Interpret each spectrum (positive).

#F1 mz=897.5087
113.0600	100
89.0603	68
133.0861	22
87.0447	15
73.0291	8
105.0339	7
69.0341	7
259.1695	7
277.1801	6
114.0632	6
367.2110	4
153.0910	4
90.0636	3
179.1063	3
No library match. Formula: undetermined. Low-mass fragments fit 89.0603 C4H9O2+, 87.0447 C4H7O2+, 73.0291 C3H5O2+. Possible markers: 89.0603 (polyethylene glycol unit). RT 12.1 min.

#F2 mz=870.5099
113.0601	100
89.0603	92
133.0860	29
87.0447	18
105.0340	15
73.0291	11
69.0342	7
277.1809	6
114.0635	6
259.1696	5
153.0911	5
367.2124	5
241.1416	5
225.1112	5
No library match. Formula: undetermined. Low-mass fragments fit 89.0603 C4H9O2+, 87.0447 C4H7O2+, 73.0291 C3H5O2+. Possible markers: 89.0603 (polyethylene glycol unit). RT 12.1 min.

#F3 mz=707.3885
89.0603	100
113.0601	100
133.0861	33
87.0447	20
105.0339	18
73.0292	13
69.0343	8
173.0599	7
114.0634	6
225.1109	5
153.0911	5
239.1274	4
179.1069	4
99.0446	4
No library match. Formula candidates: C34H59O15+ (93% of fragment height). Low-mass fragments fit 89.0603 C4H9O2+, 87.0447 C4H7O2+, 73.0292 C3H5O2+. Possible markers: 89.0603 (polyethylene glycol unit). RT 12.1 min.

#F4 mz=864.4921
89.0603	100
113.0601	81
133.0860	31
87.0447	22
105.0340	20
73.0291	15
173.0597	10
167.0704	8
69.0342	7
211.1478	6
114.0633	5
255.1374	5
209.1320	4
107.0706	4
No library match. Formula: undetermined. Low-mass fragments fit 89.0603 C4H9O2+, 87.0447 C4H7O2+, 73.0291 C3H5O2+. Possible markers: 89.0603 (polyethylene glycol unit). RT 12.2 min.

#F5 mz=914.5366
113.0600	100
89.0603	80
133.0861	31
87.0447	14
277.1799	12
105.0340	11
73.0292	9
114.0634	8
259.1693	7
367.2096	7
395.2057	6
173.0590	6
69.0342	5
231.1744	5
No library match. Formula: undetermined. Low-mass fragments fit 89.0603 C4H9O2+, 87.0447 C4H7O2+, 73.0292 C3H5O2+. Possible markers: 89.0603 (polyethylene glycol unit). RT 12.1 min.

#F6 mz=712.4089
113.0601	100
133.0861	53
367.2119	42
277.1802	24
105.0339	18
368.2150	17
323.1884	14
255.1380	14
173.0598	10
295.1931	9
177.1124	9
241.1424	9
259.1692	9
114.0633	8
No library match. Formula candidates: C33H62NO15+ (93% of fragment height); C40H58NO10+ (93% of fragment height). RT 12.1 min.

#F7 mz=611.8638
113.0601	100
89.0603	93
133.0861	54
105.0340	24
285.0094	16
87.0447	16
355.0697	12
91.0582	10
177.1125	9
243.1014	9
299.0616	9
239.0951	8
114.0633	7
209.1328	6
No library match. Formula: undetermined. Low-mass fragments fit 89.0603 C4H9O2+, 87.0447 C4H7O2+. Possible markers: 89.0603 (polyethylene glycol unit). RT 12.1 min.

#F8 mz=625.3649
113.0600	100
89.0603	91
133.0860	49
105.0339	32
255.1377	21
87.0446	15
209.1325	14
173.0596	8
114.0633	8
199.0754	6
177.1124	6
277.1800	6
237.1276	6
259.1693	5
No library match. Formula: undetermined. Low-mass fragments fit 89.0603 C4H9O2+, 87.0446 C4H7O2+. Possible markers: 89.0603 (polyethylene glycol unit). RT 12.1 min.

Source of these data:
Sample origin: Theonella swinhoei
Acquired on: Q Exactive
Study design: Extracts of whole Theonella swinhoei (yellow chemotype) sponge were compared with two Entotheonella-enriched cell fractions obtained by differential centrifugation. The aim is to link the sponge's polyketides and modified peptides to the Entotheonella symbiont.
Sample metadata: strain: yellow chemotype
Data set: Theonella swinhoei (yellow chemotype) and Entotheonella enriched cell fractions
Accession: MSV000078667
